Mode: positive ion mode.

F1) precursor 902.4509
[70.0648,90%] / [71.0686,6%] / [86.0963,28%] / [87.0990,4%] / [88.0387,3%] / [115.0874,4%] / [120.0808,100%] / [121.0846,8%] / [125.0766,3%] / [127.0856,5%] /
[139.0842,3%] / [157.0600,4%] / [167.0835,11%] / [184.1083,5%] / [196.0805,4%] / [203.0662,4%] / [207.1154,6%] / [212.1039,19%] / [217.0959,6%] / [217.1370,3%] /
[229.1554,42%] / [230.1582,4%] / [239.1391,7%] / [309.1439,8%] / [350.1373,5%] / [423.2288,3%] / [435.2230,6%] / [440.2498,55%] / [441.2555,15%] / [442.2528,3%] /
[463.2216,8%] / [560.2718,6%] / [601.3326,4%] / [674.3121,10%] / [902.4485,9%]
By mass alone: 120.0808 C8H10N+, 86.0963 C5H12N+, 70.0648 C4H8N+. RT = 9.1 min

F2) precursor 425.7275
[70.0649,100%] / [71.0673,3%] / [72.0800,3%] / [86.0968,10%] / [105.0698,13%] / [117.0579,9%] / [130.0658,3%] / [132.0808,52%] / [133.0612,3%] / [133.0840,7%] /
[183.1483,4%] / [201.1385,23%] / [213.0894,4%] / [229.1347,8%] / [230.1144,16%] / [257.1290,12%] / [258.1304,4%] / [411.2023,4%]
By mass alone: 132.0808 C9H10N+, 105.0698 C8H9+, 86.0968 C5H12N+, 70.0649 C4H8N+. RT = 9.1 min

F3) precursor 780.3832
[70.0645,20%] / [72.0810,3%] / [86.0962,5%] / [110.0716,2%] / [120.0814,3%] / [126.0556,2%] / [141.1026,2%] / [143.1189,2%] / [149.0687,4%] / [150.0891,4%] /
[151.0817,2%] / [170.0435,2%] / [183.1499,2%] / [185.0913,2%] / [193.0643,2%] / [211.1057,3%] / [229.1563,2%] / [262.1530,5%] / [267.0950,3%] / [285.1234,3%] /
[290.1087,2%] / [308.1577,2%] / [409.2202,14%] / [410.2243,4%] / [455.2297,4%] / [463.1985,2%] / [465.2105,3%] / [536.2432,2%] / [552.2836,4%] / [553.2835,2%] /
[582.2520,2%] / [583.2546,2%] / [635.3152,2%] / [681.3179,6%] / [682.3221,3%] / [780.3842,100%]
By mass alone: 141.1026 C7H13N2O+, 126.0556 C6H8NO2+, 120.0814 C8H10N+, 110.0716 C5H8N3+, 86.0962 C5H12N+, 72.0810 C4H10N+. RT = 9.2 min

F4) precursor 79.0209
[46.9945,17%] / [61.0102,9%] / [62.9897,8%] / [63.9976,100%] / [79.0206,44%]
Likely Dimethyl sulfoxide, C[S+](C)[O-] (C2H6OS, [M+H]+). Confidence 0.78. RT = 9.1 min.
Possible structures for C2H6OS [M+H]+ (probability): Dimethyl sulfoxide, C[S+](C)[O-], p=78% | not listed, p=22%
Assigned peaks: 46.9945: CH3S+ (CH4O lost) | 61.0102: C2H5S+ (H2O lost) | 62.9897: CH3OS+ (CH4 lost) | 79.0206: precursor

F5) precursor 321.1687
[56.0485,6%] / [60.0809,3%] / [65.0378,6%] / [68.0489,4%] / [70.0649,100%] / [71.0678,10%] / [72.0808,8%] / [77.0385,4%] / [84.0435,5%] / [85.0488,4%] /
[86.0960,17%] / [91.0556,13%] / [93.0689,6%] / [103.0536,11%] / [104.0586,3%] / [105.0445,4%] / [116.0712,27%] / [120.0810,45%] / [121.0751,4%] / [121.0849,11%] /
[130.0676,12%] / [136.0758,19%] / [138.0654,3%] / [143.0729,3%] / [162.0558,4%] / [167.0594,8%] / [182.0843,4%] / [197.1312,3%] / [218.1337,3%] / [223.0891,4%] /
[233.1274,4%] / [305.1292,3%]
By mass alone: 136.0758 C8H10NO+, 120.0810 C8H10N+, 116.0712 C5H10NO2+, 86.0960 C5H12N+, 72.0808 C4H10N+, 70.0649 C4H8N+. RT = 9.2 min

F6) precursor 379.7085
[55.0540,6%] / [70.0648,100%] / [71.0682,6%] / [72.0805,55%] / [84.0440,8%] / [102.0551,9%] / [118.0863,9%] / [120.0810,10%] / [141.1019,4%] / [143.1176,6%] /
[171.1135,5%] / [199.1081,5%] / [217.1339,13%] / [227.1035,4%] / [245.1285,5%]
By mass alone: 120.0810 C8H10N+, 118.0863 C5H12NO2+, 102.0551 C4H8NO2+, 84.0440 C4H6NO+, 72.0805 C4H10N+, 70.0648 C4H8N+, 55.0540 C4H7+. RT = 9.1 min

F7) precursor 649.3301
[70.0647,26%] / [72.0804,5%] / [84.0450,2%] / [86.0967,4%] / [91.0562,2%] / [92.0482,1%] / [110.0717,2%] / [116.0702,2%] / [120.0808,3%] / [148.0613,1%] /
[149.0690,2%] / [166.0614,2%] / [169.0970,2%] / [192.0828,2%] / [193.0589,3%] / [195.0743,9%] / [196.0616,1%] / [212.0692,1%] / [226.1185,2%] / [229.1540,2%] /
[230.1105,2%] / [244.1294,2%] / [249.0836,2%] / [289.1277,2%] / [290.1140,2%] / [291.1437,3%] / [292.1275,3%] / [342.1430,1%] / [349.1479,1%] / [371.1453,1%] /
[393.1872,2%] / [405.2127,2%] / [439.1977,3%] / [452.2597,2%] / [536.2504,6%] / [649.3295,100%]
Ion C32H46N6NaO7+, likely [M+Na]+ of C32H46N6O7; structure open. This ion alone may not settle the call. Confidence 0.73. RT = 9.1 min.
Assigned peaks: 70.0647: C4H8N+ | 72.0804: C4H10N+ | 84.0450: C4H6NO+ | 86.0967: C5H12N+ | 110.0717: C5H8N3+ | 116.0702: C5H10NO2+ | 120.0808: C8H10N+ | 149.0690: C6H10N2NaO+ | 166.0614: C7H8N3O2+ | 169.0970: C8H13N2O2+ | 193.0589: C7H10N2NaO3+ | 195.0743: C7H12N2NaO3+ | 212.0692: C11H11NNaO2+ | 226.1185: C10H16N3O3+ | 244.1294: C10H18N3O4+ | 249.0836: C7H13N4O6+ | 290.1140: C14H16N3O4+ | 292.1275: C12H19N3NaO4+ | 342.1430: C16H21N3NaO4+ | 649.3295: precursor

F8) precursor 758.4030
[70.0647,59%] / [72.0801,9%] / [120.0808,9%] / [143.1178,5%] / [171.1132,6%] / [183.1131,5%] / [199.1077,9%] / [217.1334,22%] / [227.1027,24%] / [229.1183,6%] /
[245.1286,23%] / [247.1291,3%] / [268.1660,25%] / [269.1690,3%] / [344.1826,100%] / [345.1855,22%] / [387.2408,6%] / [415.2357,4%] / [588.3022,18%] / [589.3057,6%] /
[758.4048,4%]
By mass alone: 171.1132 C8H15N2O2+, 120.0808 C8H10N+, 72.0801 C4H10N+, 70.0647 C4H8N+. RT = 9.2 min

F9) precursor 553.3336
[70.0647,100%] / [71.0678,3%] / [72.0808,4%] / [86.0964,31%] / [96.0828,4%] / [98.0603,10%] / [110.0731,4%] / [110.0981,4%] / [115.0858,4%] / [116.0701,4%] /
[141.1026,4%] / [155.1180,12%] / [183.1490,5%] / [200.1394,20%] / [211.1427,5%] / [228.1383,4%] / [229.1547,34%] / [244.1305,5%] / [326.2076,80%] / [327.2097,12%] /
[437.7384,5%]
Tentatively CCC(C)C(NC(=O)C(N)CC(N)=O)C(=O)N1CCCC1C(=O)N1CCCC1C(=O)NC(CC(C)C)C(=O)O or a related isomer (C26H44N6O7, [M+H]+). Confidence 0.52. RT = 9.1 min.
Possible structures for C26H44N6O7 [M+H]+ (probability): CCC(C)C(NC(=O)C(N)CC(N)=O)C(=O)N1CCCC1C(=O)N1CCCC1C(=O)NC(CC(C)C)C(=O)O, p=30% | CCC(C)C(NC(=O)C1CCCN1C(=O)C1CCCN1C(=O)C(NC(=O)C(N)CC(N)=O)C(C)CC)C(=O)O (in silico), p=10% | not listed, p=60%
Assigned peaks: 70.0647: C4H8N+ | 86.0964: C5H12N+ | 98.0603: C5H8NO+ | 115.0858: C5H11N2O+ | 155.1180: C8H15N2O+ | 183.1490: C10H19N2O+ | 200.1394: C9H18N3O2+ | 229.1547: C11H21N2O3+ | 326.2076: C16H28N3O4+

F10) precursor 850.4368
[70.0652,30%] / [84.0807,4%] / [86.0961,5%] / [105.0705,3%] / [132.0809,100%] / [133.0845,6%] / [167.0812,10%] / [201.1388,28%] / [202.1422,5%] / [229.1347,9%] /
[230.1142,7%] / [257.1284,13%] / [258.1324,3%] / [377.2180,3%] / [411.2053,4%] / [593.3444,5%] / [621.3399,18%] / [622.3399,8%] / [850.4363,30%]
By mass alone: 132.0809 C9H10N+, 70.0652 C4H8N+. RT = 9.1 min

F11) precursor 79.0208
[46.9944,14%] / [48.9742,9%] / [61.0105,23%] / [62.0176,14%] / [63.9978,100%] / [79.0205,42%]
Likely Dimethyl sulfoxide, C[S+](C)[O-] (C2H6OS, [M+H]+). Confidence 0.78. RT = 9.1 min.
Possible structures for C2H6OS [M+H]+ (probability): Dimethyl sulfoxide, C[S+](C)[O-], p=78% | not listed, p=22%
Assigned peaks: 46.9944: CH3S+ (CH4O lost) | 48.9742: HOS+ (C2H6 lost) | 61.0105: C2H5S+ (H2O lost) | 79.0205: precursor

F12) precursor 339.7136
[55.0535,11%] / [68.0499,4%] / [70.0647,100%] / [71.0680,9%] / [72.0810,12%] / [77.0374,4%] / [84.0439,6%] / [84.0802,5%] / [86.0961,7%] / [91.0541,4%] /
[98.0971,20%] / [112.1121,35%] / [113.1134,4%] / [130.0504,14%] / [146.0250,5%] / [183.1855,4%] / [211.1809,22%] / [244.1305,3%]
By mass alone: 130.0504 C5H8NO3+, 112.1121 C7H14N+, 98.0971 C6H12N+, 86.0961 C5H12N+, 84.0439 C4H6NO+, 72.0810 C4H10N+, 70.0647 C4H8N+. RT = 9.1 min

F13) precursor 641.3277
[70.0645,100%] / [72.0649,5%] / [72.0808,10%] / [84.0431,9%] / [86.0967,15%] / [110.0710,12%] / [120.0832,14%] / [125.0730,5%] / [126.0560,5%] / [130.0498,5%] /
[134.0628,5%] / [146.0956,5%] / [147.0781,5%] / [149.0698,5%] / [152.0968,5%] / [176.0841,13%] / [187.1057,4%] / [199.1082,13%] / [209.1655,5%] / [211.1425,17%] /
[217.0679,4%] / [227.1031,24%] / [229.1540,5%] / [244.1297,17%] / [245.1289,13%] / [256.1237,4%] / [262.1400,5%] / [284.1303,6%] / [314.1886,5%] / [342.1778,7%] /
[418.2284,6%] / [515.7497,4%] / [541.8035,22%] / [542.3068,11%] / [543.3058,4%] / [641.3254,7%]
By mass alone: 130.0498 C5H8NO3+, 110.0710 C5H8N3+, 86.0967 C5H12N+, 72.0808 C4H10N+, 70.0645 C4H8N+. RT = 9.2 min

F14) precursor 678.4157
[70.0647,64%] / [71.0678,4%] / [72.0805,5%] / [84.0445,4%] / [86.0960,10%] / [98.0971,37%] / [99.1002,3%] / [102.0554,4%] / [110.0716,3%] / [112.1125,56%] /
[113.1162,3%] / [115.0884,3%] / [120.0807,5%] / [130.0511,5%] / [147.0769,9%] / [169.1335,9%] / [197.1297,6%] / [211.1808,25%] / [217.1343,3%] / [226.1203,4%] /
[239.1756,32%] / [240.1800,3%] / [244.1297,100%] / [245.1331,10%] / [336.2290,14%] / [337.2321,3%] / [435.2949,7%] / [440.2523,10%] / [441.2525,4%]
Tentative composition C33H56N7O8+. Confidence 0.67. RT = 9.1 min.
Assigned peaks: 70.0647: C4H8N+ | 72.0805: C4H10N+ | 84.0445: C4H6NO+ | 86.0960: C5H12N+ | 98.0971: C6H12N+ | 112.1125: C7H14N+ | 120.0807: C8H10N+ | 147.0769: C5H11N2O3+ | 169.1335: C9H17N2O+ | 197.1297: C10H17N2O2+ | 211.1808: C12H23N2O+ | 239.1756: C13H23N2O2+ | 336.2290: C18H30N3O3+

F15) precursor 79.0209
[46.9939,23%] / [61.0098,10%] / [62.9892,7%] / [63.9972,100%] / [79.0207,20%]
Likely Dimethyl sulfoxide, C[S+](C)[O-] (C2H6OS, [M+H]+). Confidence 0.78. RT = 9.1 min.
Possible structures for C2H6OS [M+H]+ (probability): Dimethyl sulfoxide, C[S+](C)[O-], p=78% | not listed, p=22%
Assigned peaks: 61.0098: C2H5S+ (H2O lost) | 62.9892: CH3OS+ (CH4 lost) | 79.0207: precursor

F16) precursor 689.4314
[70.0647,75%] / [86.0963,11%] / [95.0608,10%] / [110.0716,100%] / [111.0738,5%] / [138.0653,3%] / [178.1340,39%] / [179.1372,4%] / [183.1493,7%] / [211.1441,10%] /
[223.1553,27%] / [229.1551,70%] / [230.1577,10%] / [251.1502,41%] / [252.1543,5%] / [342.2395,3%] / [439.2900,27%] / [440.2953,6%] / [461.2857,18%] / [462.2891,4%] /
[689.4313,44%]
Tentatively CC(C)CC(NC(=O)C1CCCN1C(=O)C(CC(C)C)NC(=O)C1CCCN1C(=O)C(CC(C)C)NC(=O)C(N)Cc1cnc[nH]1)C(=O)O or a related isomer (C34H56N8O7, [M+H]+). Confidence 0.51. RT = 9.2 min.
Possible structures for C34H56N8O7 [M+H]+ (probability): CC(C)CC(NC(=O)C1CCCN1C(=O)C(CC(C)C)NC(=O)C1CCCN1C(=O)C(CC(C)C)NC(=O)C(N)Cc1cnc[nH]1)C(=O)O, p=31% | CC(C)CC(N)C(=O)NC(Cc1cnc[nH]1)C(=O)NC(CC(C)C)C(=O)N1CCCC1C(=O)NC(CC(C)C)C(=O)N1CCCC1C(=O)O, p=4% | not listed, p=65%
Assigned peaks: 70.0647: C4H8N+ | 86.0963: C5H12N+ | 95.0608: C5H7N2+ | 110.0716: C5H8N3+ | 178.1340: C10H16N3+ | 183.1493: C10H19N2O+ | 211.1441: C11H19N2O2+ | 229.1551: C11H21N2O3+ | 689.4313: precursor

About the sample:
Organism or sample type: Pseudomonas aeruginosa
MS platform: timsTOF Pro
Study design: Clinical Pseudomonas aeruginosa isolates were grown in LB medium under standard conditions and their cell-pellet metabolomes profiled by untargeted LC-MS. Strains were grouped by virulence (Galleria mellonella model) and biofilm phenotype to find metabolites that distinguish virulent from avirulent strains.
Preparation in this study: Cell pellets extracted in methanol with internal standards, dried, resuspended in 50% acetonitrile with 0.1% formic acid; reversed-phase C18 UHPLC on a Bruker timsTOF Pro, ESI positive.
Material: bacterial cell pellet
Strain: isolate F2059
Extract: methanol
Time: grown to OD600 about 2
Medium: LB medium
Method: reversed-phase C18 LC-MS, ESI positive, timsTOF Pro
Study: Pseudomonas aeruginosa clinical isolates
